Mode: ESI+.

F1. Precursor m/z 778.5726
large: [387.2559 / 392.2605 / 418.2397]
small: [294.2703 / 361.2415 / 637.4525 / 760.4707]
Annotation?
Ion formula C45H81NO7P+; adduct and structure open. A better scan would help confirm this. tR 21.8 min.

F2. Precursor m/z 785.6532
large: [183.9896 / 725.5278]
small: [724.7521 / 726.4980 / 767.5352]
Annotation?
Tentative composition C45H90N2O6P+. A better scan would help confirm this. tR 22.5 min.

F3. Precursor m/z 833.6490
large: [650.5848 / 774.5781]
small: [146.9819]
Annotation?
Likely the lipid SM 42:3;O2 (C47H91N2O6P, [M+Na]+). tR 22.3 min.
Annotated peaks: 774.5781 = C44H82NNaO6P+ (C3H9N lost); 146.9819 = C2H5NaO4P+

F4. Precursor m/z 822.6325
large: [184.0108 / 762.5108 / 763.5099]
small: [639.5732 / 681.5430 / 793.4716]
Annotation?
Tentative composition C48H89NO7P+. A better scan would help confirm this. Much of the strong signal is not assigned to this ion. tR 22.3 min.

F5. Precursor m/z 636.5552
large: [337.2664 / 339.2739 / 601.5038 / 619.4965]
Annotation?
Tentative composition C39H74NO5+. tR 22.4 min.

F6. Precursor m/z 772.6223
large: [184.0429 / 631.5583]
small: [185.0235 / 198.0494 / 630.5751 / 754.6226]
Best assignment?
Tentative composition C44H87NO7P+. A better scan would help confirm this. tR 21.6 min.

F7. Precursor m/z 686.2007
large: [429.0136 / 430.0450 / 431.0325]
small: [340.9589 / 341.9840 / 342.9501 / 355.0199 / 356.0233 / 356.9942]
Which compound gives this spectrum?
Likely siloxane background ion. A better scan would help confirm this. tR 21.5 min.

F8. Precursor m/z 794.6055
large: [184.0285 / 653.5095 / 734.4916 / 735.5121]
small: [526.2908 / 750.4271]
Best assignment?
Tentative composition C46H85NO7P+. A better scan would help confirm this. tR 21.6 min.

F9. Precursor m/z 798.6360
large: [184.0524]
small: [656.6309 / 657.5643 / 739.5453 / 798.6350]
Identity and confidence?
Likely the lipid PC O-38:3 (C46H88NO7P, [M+H]+). A better scan would help confirm this. tR 22.4 min.

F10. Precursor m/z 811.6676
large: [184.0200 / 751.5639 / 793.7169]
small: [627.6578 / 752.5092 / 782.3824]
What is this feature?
Tentative composition C47H92N2O6P+. A better scan would help confirm this. tR 22.6 min.

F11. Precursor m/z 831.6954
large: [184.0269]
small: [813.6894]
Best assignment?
Tentative composition C47H96N2O7P+. A better scan would help confirm this. tR 22.5 min.

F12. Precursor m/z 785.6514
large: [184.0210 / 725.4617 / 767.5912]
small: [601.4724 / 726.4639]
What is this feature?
Ion formula C45H90N2O6P+; adduct and structure open. A better scan would help confirm this. Much of the strong signal is not assigned to this ion. tR 21.9 min.

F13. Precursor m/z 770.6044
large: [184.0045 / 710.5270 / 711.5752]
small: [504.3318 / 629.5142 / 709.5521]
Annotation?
Tentative composition C44H85NO7P+. tR 21.5 min.

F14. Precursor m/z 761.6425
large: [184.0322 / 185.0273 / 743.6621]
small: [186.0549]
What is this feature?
Tentative composition C43H88N2O6P+. The selected precursor is its M+2 isotope peak. tR 22.0 min.

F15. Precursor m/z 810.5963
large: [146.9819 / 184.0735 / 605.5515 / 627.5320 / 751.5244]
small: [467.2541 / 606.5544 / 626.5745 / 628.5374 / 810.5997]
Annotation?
Ion formula C44H86NNaO8P+; adduct and structure open. A better scan would help confirm this. tR 22.0 min.
Annotated peaks: 810.5997 = C44H86NNaO8P+ (precursor); 751.5244 = C41H77NaO8P+ (C3H9N lost); 627.5320 = C39H72NaO4+; 605.5515 = C39H73O4+; 467.2541 = C23H41NaO6P+; 146.9819 = C2H5NaO4P+

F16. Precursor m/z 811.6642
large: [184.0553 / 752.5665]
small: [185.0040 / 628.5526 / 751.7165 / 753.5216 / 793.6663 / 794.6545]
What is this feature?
Tentative composition C47H92N2O6P+. A better scan would help confirm this. Much of the strong signal is not assigned to this ion. tR 22.1 min.

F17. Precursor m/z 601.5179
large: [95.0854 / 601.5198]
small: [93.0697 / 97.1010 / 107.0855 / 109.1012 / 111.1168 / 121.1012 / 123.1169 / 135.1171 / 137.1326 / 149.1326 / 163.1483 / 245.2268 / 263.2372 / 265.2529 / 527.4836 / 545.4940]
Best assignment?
Tentative composition C39H69O4+. tR 22.4 min.
Annotated peaks: 601.5198 = C39H69O4+ (precursor); 545.4940 = C36H65O3+ (C3H4O lost); 527.4836 = C36H63O2+ (C3H6O2 lost); 265.2529 = C18H33O+; 263.2372 = C18H31O+; 245.2268 = C18H29+; 163.1483 = C12H19+; 149.1326 = C11H17+; 137.1326 = C10H17+; 135.1171 = C10H15+; 123.1169 = C9H15+; 121.1012 = C9H13+; 111.1168 = C8H15+; 109.1012 = C8H13+; 107.0855 = C8H11+; 97.1010 = C7H13+; 95.0854 = C7H11+; 93.0697 = C7H9+

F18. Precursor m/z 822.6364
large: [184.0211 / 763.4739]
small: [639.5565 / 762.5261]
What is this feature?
Tentative composition C48H89NO7P+. A better scan would help confirm this. Much of the strong signal is not assigned to this ion. tR 21.6 min.

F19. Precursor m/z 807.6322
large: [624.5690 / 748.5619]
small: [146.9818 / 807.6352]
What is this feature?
A weak lead: SM 40:2;O2, C45H89N2O6P, [M+Na]+. tR 22.3 min.
Annotated peaks: 807.6352 = C45H89N2NaO6P+ (precursor); 748.5619 = C42H80NNaO6P+ (C3H9N lost); 146.9818 = C2H5NaO4P+

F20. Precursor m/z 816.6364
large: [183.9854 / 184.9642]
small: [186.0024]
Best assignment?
Tentative composition C46H89NO8P+. The selected precursor is its M+2 isotope peak. tR 22.2 min.

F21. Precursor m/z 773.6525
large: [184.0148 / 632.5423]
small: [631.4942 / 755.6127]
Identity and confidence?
Ion C44H90N2O6P+, likely [M+H]+ of C44H89N2O6P; structure open. A better scan would help confirm this. tR 22.5 min.
Annotated peaks: 184.0148 = C7H7NO3P+

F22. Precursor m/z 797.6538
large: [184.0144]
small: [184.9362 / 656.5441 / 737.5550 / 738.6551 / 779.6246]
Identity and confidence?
Tentative composition C46H90N2O6P+. A better scan would help confirm this. tR 21.6 min.

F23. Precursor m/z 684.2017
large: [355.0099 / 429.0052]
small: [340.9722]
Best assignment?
Likely siloxane background ion. A better scan would help confirm this. tR 21.5 min.

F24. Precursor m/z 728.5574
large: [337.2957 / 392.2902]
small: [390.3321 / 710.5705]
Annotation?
Tentative composition C41H79NO7P+. tR 22.0 min.

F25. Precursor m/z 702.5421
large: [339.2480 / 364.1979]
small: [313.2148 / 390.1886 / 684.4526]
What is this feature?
Ion formula C39H77NO7P+; adduct and structure open. A better scan would help confirm this. tR 21.7 min.

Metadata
Sample origin: Homo sapiens
MS platform: LTQ Velos ETD
Sample: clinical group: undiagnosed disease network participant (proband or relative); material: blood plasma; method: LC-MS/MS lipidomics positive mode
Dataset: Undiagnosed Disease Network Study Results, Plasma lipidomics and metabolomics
